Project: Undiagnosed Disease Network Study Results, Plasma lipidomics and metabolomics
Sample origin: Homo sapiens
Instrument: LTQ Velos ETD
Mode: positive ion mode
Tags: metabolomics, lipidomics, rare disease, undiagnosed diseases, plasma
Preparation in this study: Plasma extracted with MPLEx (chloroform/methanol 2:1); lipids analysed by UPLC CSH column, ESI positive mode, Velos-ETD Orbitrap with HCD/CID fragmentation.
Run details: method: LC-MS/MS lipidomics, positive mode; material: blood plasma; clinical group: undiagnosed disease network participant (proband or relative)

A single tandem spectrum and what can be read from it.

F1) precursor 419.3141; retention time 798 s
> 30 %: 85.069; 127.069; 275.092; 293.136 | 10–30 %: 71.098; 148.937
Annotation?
Composition C26H43O4+; not identified further. A better scan would help confirm this. Some main peaks are unassigned, so the spectrum may be mixed.
